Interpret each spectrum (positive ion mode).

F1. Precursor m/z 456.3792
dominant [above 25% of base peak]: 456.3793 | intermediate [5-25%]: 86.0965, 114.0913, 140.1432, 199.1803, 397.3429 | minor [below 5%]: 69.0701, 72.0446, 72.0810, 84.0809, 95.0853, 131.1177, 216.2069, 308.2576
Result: Ion C25H50N3O4+, likely [M+H]+ of C25H49N3O4; structure open. RT = 4.2 min.
Peak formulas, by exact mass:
  456.3793 = precursor
  397.3429 = C23H45N2O3+
  308.2576 = C19H34NO2+
  216.2069 = C11H26N3O+
  199.1803 = C11H23N2O+
  140.1432 = C9H18N+
  131.1177 = C6H15N2O+
  114.0913 = C6H12NO+
  86.0965 = C5H12N+
  84.0809 = C5H10N+
  72.0810 = C4H10N+
  72.0446 = C3H6NO+
  69.0701 = C5H9+
Candidates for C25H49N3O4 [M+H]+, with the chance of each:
  CC(=O)NCCCCNCCCCCNC(=O)CCCCCCCCCCCCC(=O)O (in silico), p=21%
  other, p=79%

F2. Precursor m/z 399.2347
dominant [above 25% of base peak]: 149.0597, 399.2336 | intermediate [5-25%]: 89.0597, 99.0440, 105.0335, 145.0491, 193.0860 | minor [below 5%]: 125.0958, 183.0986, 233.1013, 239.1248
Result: Ion C19H36NaO7+, likely [M+Na]+ of C19H36O7; structure open. This scan alone may not settle the call. RT = 4.2 min.
Peak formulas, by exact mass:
  399.2336 = precursor
  193.0860 = C11H13O3+
  149.0597 = C9H9O2+
  145.0491 = C6H9O4+
  105.0335 = C7H5O+
  99.0440 = C5H7O2+
  89.0597 = C4H9O2+

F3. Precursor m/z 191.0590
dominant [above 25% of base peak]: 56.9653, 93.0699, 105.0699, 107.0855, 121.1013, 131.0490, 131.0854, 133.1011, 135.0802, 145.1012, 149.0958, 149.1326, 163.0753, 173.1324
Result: No confident match or formula. RT = 4.3 min

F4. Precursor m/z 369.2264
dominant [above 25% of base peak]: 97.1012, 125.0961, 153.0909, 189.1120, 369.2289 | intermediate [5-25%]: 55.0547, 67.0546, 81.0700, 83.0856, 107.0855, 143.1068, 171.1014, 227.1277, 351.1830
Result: Best ion formula, uncertain: C20H33O6+. This ion alone may not settle the call. RT = 4.4 min.
Peak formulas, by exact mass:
  369.2289 = precursor
  227.1277 = C12H19O4+
  189.1120 = C9H17O4+
  171.1014 = C9H15O3+
  153.0909 = C9H13O2+
  143.1068 = C8H15O2+
  125.0961 = C8H13O+
  107.0855 = C8H11+
  97.1012 = C7H13+
  83.0856 = C6H11+
  81.0700 = C6H9+
  67.0546 = C5H7+
  55.0547 = C4H7+

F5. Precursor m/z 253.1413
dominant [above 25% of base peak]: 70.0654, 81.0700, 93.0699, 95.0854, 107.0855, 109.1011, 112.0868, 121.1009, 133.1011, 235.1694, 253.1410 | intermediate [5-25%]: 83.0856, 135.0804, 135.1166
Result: Low-mass fragments fit 135.1166 C10H15+, 121.1009 C9H13+, 112.0868 C5H10N3+, 109.1011 C8H13+, 95.0854 C7H11+, 83.0856 C6H11+, 81.0700 C6H9+, 70.0654 C4H8N+. Candidate ion formulas, none certain: C10H17N6O2+, score 0.40. RT = 4.6 min

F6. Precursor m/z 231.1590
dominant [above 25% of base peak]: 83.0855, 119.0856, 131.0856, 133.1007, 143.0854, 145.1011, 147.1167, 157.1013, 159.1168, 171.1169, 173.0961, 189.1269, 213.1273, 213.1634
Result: Ion C12H23O4+, likely [M+H]+ of C12H22O4; structure open. This scan alone may not settle the call. RT = 4.6 min.
Peak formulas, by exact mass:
  159.1168 = C12H15+
  147.1167 = C11H15+
  145.1011 = C11H13+
  143.0854 = C11H11+
  133.1007 = C10H13+
  131.0856 = C10H11+
  119.0856 = C9H11+
  83.0855 = C6H11+

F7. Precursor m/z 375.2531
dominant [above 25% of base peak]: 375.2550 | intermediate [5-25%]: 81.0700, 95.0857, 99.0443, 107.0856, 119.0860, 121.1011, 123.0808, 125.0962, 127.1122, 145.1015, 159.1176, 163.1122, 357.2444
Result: Ion formula C23H35O4+; adduct and structure open. RT = 4.8 min.
Peak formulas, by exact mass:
  375.2550 = precursor
  163.1122 = C11H15O+
  159.1176 = C12H15+
  145.1015 = C11H13+
  127.1122 = C8H15O+
  125.0962 = C8H13O+
  123.0808 = C8H11O+
  121.1011 = C9H13+
  119.0860 = C9H11+
  107.0856 = C8H11+
  99.0443 = C5H7O2+
  95.0857 = C7H11+
  81.0700 = C6H9+

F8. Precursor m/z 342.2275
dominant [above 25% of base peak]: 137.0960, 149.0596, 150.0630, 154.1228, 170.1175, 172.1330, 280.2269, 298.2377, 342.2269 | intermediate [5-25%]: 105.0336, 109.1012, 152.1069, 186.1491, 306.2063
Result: Ion formula C18H32NO5+; adduct and structure open. This scan alone may not settle the call. RT = 4.9 min.
Peak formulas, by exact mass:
  342.2269 = precursor
  306.2063 = C18H28NO3+
  298.2377 = C17H32NO3+
  280.2269 = C17H30NO2+
  186.1491 = C10H20NO2+
  172.1330 = C9H18NO2+
  170.1175 = C9H16NO2+
  154.1228 = C9H16NO+
  152.1069 = C9H14NO+
  149.0596 = C9H9O2+
  137.0960 = C9H13O+
  109.1012 = C8H13+
  105.0336 = C7H5O+

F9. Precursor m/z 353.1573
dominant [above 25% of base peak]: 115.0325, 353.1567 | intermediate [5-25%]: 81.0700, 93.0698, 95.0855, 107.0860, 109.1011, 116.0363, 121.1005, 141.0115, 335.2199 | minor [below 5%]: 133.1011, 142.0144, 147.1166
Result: Best ion formula, uncertain: C16H26NaO7+. This scan alone may not settle the call. RT = 4.9 min

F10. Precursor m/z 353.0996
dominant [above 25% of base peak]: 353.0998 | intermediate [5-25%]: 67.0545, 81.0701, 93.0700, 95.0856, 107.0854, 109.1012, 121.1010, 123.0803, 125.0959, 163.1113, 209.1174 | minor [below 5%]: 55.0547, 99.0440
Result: Best ion formula, uncertain: C18H18NaO6+. This ion alone may not settle the call. RT = 5.0 min.
Peak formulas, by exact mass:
  353.0998 = precursor
  163.1113 = C11H15O+
  125.0959 = C8H13O+
  123.0803 = C8H11O+
  121.1010 = C9H13+
  109.1012 = C8H13+
  107.0854 = C8H11+
  99.0440 = C5H7O2+
  95.0856 = C7H11+
  93.0700 = C7H9+
  81.0701 = C6H9+
  67.0545 = C5H7+
  55.0547 = C4H7+

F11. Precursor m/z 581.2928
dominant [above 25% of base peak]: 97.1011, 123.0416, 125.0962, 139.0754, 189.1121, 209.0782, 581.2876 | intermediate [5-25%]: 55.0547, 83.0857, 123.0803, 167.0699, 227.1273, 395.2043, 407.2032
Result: Low-mass fragments fit 139.0754 C8H11O2+, 125.0962 C8H13O+, 123.0803 C8H11O+, 97.1011 C7H13+, 83.0857 C6H11+, 55.0547 C4H7+. Candidate ion formulas, none certain: C28H46NaO11+, score 0.32. RT = 5.1 min

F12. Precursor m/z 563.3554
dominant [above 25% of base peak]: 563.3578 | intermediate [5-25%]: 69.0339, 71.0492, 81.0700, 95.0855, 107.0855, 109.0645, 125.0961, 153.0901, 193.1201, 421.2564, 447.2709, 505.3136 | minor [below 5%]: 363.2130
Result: Best ion formula, uncertain: C30H52NaO8+. RT = 5.2 min.
Peak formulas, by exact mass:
  563.3578 = precursor
  505.3136 = C27H46NaO7+
  447.2709 = C24H40NaO6+
  421.2564 = C22H38NaO6+
  363.2130 = C19H32NaO5+
  193.1201 = C10H18NaO2+
  153.0901 = C9H13O2+
  125.0961 = C8H13O+
  109.0645 = C7H9O+
  107.0855 = C8H11+
  95.0855 = C7H11+
  81.0700 = C6H9+
  71.0492 = C4H7O+
  69.0339 = C4H5O+

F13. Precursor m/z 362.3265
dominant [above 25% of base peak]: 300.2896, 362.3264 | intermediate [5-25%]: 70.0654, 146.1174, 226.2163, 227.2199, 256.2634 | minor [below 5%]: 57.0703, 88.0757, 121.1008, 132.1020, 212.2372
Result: [M+H]+ of C20H43NO4; a weak lead is CCCCCCCCCCCCN(CCOCCO)CCOCCO or something close to it. RT = 5.2 min.
Peak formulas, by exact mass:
  362.3264 = precursor
  300.2896 = C18H38NO2+
  256.2634 = C16H34NO+
  212.2372 = C14H30N+
  146.1174 = C7H16NO2+
  132.1020 = C6H14NO2+
  88.0757 = C4H10NO+
  70.0654 = C4H8N+
Candidates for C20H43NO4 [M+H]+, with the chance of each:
  CCCCCCCCCCCCN(CCOCCO)CCOCCO, p=61%
  other, p=39%

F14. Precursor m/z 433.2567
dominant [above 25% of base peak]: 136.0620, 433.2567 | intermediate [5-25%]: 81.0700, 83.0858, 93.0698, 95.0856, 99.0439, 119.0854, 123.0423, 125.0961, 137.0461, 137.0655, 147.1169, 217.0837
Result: Low-mass fragments fit 147.1169 C11H15+, 137.0461 C5H5N4O+, 136.0620 C5H6N5+, 125.0961 C8H13O+, 119.0854 C9H11+, 99.0439 C5H7O2+, 95.0856 C7H11+, 93.0698 C7H9+, 83.0858 C6H11+, 81.0700 C6H9+. RT = 5.3 min

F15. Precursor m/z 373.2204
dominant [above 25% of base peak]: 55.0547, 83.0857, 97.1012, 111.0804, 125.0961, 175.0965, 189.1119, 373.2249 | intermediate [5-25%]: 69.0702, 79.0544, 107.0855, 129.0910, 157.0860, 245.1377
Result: Best ion formula, uncertain: C19H33O7+. RT = 5.3 min.
Peak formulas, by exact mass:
  373.2249 = precursor
  245.1377 = C12H21O5+
  189.1119 = C9H17O4+
  175.0965 = C8H15O4+
  157.0860 = C8H13O3+
  129.0910 = C7H13O2+
  125.0961 = C8H13O+
  111.0804 = C7H11O+
  107.0855 = C8H11+
  97.1012 = C7H13+
  83.0857 = C6H11+
  79.0544 = C6H7+
  69.0702 = C5H9+
  55.0547 = C4H7+

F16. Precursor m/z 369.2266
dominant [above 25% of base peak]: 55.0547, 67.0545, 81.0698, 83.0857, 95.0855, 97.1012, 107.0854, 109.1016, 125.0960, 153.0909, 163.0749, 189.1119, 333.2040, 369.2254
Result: Ion C20H33O6+, likely [M+H]+ of C20H32O6; structure open. RT = 5.3 min.
Peak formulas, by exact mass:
  369.2254 = precursor
  189.1119 = C9H17O4+
  163.0749 = C10H11O2+
  153.0909 = C9H13O2+
  125.0960 = C8H13O+
  109.1016 = C8H13+
  107.0854 = C8H11+
  97.1012 = C7H13+
  95.0855 = C7H11+
  83.0857 = C6H11+
  81.0698 = C6H9+
  67.0545 = C5H7+
  55.0547 = C4H7+

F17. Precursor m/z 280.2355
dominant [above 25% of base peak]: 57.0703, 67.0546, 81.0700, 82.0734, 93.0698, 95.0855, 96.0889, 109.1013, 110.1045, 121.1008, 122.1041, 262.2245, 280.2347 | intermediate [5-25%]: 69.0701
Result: Ion formula C18H31O2+; adduct and structure open. What was isolated is the M+1 isotope of that ion. RT = 5.4 min

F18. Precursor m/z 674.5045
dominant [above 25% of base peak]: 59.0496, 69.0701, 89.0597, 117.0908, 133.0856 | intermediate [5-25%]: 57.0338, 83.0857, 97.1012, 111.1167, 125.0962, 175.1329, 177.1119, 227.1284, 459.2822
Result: Best ion formula, uncertain: C33H72NO12+. The call may need more than this one scan. RT = 5.6 min.
Peak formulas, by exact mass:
  227.1284 = C12H19O4+
  177.1119 = C8H17O4+
  175.1329 = C9H19O3+
  133.0856 = C6H13O3+
  125.0962 = C8H13O+
  117.0908 = C6H13O2+
  111.1167 = C8H15+
  97.1012 = C7H13+
  89.0597 = C4H9O2+
  83.0857 = C6H11+
  69.0701 = C5H9+
  59.0496 = C3H7O+
  57.0338 = C3H5O+
Candidates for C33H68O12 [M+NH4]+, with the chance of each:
  CCCCCCCCOCC(C)OCC(C)OCC(C)OCCOCCOCCOCCOCCOCCOCCOCCO (in silico), p=15%
  CCCCCCCCCCCOCCOCCOCCOCCOCCOCCOCCOCCOCCOCCOCCO, p=3%
  other, p=82%

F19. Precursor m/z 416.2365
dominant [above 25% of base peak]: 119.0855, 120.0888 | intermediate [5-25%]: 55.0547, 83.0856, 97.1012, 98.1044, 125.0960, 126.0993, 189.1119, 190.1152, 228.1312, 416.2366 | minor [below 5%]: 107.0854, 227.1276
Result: Low-mass fragments fit 125.0960 C8H13O+, 119.0855 C9H11+, 97.1012 C7H13+, 83.0856 C6H11+, 55.0547 C4H7+. RT = 5.6 min

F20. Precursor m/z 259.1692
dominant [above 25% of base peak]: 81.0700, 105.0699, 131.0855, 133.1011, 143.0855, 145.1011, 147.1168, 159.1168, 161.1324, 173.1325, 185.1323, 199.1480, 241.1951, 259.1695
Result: Ion formula C17H23O2+; adduct and structure open. RT = 5.7 min.
Peak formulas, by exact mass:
  259.1695 = precursor
  199.1480 = C15H19+
  185.1323 = C14H17+
  173.1325 = C13H17+
  161.1324 = C12H17+
  159.1168 = C12H15+
  147.1168 = C11H15+
  145.1011 = C11H13+
  143.0855 = C11H11+
  133.1011 = C10H13+
  131.0855 = C10H11+
  105.0699 = C8H9+
  81.0700 = C6H9+

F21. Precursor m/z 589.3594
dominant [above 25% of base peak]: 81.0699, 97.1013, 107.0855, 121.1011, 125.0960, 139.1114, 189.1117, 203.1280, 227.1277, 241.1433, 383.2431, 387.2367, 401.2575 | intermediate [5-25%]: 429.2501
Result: Best ion formula, uncertain: C30H53O11+. RT = 5.7 min.
Peak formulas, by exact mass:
  387.2367 = C20H35O7+
  383.2431 = C21H35O6+
  241.1433 = C13H21O4+
  227.1277 = C12H19O4+
  203.1280 = C10H19O4+
  189.1117 = C9H17O4+
  139.1114 = C9H15O+
  125.0960 = C8H13O+
  121.1011 = C9H13+
  107.0855 = C8H11+
  97.1013 = C7H13+
  81.0699 = C6H9+

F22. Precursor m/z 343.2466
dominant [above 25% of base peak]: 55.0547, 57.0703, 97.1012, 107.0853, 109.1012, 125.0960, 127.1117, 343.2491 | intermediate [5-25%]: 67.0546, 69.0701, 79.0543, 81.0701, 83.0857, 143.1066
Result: Best ion formula, uncertain: C19H35O5+. RT = 5.7 min.
Peak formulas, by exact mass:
  343.2491 = precursor
  143.1066 = C8H15O2+
  127.1117 = C8H15O+
  125.0960 = C8H13O+
  109.1012 = C8H13+
  107.0853 = C8H11+
  97.1012 = C7H13+
  83.0857 = C6H11+
  81.0701 = C6H9+
  79.0543 = C6H7+
  69.0701 = C5H9+
  67.0546 = C5H7+
  57.0703 = C4H9+
  55.0547 = C4H7+

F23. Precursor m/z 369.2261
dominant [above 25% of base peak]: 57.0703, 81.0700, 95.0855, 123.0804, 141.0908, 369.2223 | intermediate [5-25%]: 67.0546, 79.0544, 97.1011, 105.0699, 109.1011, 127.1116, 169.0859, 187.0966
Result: Ion C20H33O6+, likely [M+H]+ of C20H32O6; structure open. RT = 5.8 min.
Peak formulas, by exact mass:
  187.0966 = C9H15O4+
  169.0859 = C9H13O3+
  141.0908 = C8H13O2+
  127.1116 = C8H15O+
  123.0804 = C8H11O+
  109.1011 = C8H13+
  105.0699 = C8H9+
  97.1011 = C7H13+
  95.0855 = C7H11+
  81.0700 = C6H9+
  79.0544 = C6H7+
  67.0546 = C5H7+
  57.0703 = C4H9+

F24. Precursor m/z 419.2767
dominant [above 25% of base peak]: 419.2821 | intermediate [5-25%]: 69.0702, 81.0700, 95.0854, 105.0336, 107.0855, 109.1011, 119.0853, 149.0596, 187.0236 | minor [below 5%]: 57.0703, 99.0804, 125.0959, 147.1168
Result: Low-mass fragments fit 147.1168 C11H15+, 125.0959 C8H13O+, 119.0853 C9H11+, 109.1011 C8H13+, 107.0855 C8H11+, 99.0804 C6H11O+, 95.0854 C7H11+, 81.0700 C6H9+, 69.0702 C5H9+, 57.0703 C4H9+. Candidate ion formulas, none certain: C23H40NaO5+, score 0.12. RT = 5.9 min

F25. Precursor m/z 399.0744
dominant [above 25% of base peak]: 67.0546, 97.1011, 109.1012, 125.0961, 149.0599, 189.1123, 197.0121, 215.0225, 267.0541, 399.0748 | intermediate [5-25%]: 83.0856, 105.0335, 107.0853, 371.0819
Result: Low-mass fragments fit 125.0961 C8H13O+, 109.1012 C8H13+, 107.0853 C8H11+, 97.1011 C7H13+, 83.0856 C6H11+, 67.0546 C5H7+. RT = 5.9 min

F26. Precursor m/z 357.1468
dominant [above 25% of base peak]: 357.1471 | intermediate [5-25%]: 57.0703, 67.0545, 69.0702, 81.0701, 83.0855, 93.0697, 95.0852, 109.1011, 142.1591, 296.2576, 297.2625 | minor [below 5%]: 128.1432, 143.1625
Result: Low-mass fragments fit 142.1591 C9H20N+, 128.1432 C8H18N+, 109.1011 C8H13+, 95.0852 C7H11+, 93.0697 C7H9+, 83.0855 C6H11+, 81.0701 C6H9+, 69.0702 C5H9+, 67.0545 C5H7+, 57.0703 C4H9+. RT = 6.1 min

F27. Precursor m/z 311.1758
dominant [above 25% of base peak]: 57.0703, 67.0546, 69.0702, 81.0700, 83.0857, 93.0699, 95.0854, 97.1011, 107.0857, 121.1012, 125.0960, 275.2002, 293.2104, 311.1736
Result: Precursor loses HCl to 275.2002. Low-mass fragments fit 125.0960 C8H13O+, 121.1012 C9H13+, 107.0857 C8H11+, 97.1011 C7H13+, 95.0854 C7H11+, 93.0699 C7H9+, 83.0857 C6H11+, 81.0700 C6H9+, 69.0702 C5H9+, 67.0546 C5H7+, 57.0703 C4H9+. RT = 6.2 min

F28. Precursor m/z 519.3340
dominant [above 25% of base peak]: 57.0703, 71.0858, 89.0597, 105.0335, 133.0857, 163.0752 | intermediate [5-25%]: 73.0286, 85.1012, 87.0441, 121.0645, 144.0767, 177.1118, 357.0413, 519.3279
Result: Low-mass fragments fit 144.0767 C5H10N3O2+, 133.0857 C6H13O3+, 121.0645 C8H9O+, 89.0597 C4H9O2+, 87.0441 C4H7O2+, 85.1012 C6H13+, 73.0286 C3H5O2+, 71.0858 C5H11+, 57.0703 C4H9+. RT = 6.5 min

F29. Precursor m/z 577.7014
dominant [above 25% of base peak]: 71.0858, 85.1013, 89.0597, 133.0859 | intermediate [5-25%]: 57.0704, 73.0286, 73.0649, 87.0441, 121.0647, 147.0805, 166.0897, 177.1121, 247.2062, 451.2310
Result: Low-mass fragments fit 133.0859 C6H13O3+, 121.0647 C8H9O+, 89.0597 C4H9O2+, 87.0441 C4H7O2+, 85.1013 C6H13+, 73.0649 C4H9O+, 73.0286 C3H5O2+, 71.0858 C5H11+, 57.0704 C4H9+. RT = 6.5 min

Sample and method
Source given for the study: environmental samples
Instrument: Q Exactive
Sample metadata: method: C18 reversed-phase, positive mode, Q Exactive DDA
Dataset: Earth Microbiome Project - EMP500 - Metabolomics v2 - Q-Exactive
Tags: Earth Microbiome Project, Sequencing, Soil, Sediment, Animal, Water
